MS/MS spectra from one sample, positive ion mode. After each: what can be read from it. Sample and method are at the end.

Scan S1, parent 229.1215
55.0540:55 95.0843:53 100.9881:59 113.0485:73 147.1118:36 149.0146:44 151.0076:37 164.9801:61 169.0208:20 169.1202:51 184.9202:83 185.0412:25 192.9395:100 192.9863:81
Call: Unassigned. Retention time: 13.0 min.

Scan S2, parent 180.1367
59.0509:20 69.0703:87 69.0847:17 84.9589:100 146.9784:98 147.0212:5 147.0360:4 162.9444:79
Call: Ion formula C9H19NNaO+; adduct and structure open. This ion alone may not settle the call. Some main peaks are unassigned, so the spectrum may be mixed. Retention time: 13.0 min.

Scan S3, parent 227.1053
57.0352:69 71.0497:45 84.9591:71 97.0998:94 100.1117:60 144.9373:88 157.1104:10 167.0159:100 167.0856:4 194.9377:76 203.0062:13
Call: Unknown. Retention time: 13.0 min.

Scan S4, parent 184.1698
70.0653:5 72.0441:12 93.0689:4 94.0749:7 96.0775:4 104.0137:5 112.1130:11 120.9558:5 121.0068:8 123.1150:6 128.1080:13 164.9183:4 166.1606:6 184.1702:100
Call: Best ion formula, uncertain: C11H22NO+. Retention time: 13.0 min.

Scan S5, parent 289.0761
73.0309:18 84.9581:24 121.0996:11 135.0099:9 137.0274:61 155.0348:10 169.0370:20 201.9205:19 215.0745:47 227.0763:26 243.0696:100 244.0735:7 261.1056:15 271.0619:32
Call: Mass differences fit CH2O2 to 243.0696, C2H2O3 to 215.0745. Retention time: 13.1 min.

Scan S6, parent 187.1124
77.0393:14[C6H5+] 81.0701:6[C6H9+] 84.9599:9 95.0870:10 105.0339:100[C7H5O+] 109.0663:7 113.0627:4 143.0862:4 147.9798:7 154.0757:4 169.1036:8 179.0346:4 187.1115:4[precursor]
Call: Best ion formula, uncertain: C13H15O+. The call may need more than this one scan. Retention time: 13.1 min.

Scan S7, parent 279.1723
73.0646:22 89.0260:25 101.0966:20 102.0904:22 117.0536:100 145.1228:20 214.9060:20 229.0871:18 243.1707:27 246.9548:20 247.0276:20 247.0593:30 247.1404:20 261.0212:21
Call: Not annotated. Retention time: 13.1 min.

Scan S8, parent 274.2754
57.0701:52[C4H9+] 70.0651:15[C4H8N+] 71.0854:11[C5H11+] 85.1002:9 88.0756:15[C4H10NO+] 95.0837:4 106.0866:52[C4H12NO2+] 108.0463:4 169.1043:3 200.0997:4 229.1048:5 239.1997:6 257.0952:7 274.2741:100[precursor]
Call: Likely formula C16H35NO2 ([M+H]+, ion C16H36NO2+). Retention time: 13.1 min.
Structure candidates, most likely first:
Lauryldiethanolamine, CCCCCCCCCCCCN(CCO)CCO as [M+H]+ (0.29)
Palmitic acid, CCCCCCCCCCCCCCCC(=O)O as [M+NH4]+ (0.10)
Methyl pentadecanoate, CCCCCCCCCCCCCCC(=O)OC as [M+NH4]+ (0.07)
other (0.54)

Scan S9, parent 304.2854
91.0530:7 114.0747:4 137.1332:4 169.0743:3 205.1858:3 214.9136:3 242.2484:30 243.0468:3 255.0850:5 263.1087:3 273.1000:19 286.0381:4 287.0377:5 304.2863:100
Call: Likely formula C17H37NO3 ([M+H]+, ion C17H38NO3+). Retention time: 13.1 min.

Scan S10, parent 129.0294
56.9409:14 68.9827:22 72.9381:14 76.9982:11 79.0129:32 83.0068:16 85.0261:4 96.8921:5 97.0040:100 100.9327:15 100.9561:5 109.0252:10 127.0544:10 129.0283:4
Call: Mass differences fit CH4O to 97.0040. Retention time: 13.1 min.

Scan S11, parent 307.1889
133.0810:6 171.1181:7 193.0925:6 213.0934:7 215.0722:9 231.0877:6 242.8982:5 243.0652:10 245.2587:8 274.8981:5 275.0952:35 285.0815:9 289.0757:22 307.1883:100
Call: Best ion formula, uncertain: C16H28NaO4+. This scan alone may not settle the call. Retention time: 13.1 min.

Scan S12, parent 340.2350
57.0697:5[C4H9+ from *CCCC] 73.0663:10 89.0241:63[C3H5O3+] 89.0603:27[C4H9O2+] 91.0373:4 101.0971:12[C6H13O+ from *CCOCCCC] 117.0547:100[C5H9O3+ from *CCOC(=O)OCC] 117.0917:10[C6H13O2+ from *OCCOCCCC] 161.0787:13 177.1128:9[C8H17O4+] 210.1490:4[C12H20NO2+] 265.0706:3 276.7304:5 280.9745:8
Call: [M+NH4]+ of C15H30O7, probably 2-[2-[2-(2-butoxyethoxy)ethoxy]ethoxy]ethyl ethyl carbonate, CCCCOCCOCCOCCOCCOC(=O)OCC. Retention time: 13.2 min.
Structure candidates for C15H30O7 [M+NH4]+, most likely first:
2-[2-[2-(2-butoxyethoxy)ethoxy]ethoxy]ethyl ethyl carbonate, CCCCOCCOCCOCCOCCOC(=O)OCC (0.73)
other (0.27)

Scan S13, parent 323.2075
55.0532:10 57.0697:17[C4H9+] 80.0499:100 89.0242:96[C3H5O3+] 89.0598:44[C4H9O2+] 101.0964:11[C6H13O+] 117.0549:61[C5H9O3+] 118.0915:6 145.0913:7 160.9896:10 178.9895:7 226.1841:7 258.9646:9 263.0660:10
Call: Ion formula C15H31O7+; adduct and structure open. This ion alone may not settle the call. Retention time: 13.2 min.

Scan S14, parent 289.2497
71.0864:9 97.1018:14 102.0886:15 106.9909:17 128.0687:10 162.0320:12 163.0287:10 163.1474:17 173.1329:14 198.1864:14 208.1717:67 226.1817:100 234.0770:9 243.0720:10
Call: Best ion formula, uncertain: C15H33N2O3+. Retention time: 13.2 min.

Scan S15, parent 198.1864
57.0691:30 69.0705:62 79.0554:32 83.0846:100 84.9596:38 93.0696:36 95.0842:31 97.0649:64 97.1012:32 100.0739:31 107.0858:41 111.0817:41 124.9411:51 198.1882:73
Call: No annotation. Retention time: 13.2 min.

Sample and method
Organism or sample type: Mus musculus
Mass spectrometer: 6545 Q-TOF LC/MS
Health: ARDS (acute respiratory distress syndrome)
Latitude and longitude as deposited: 40.00 N, 83.02 W
Extract: chloroform-methanol-water (1:3:1)
Treatment: sham
Material: bronchoalveolar lavage fluid
Title: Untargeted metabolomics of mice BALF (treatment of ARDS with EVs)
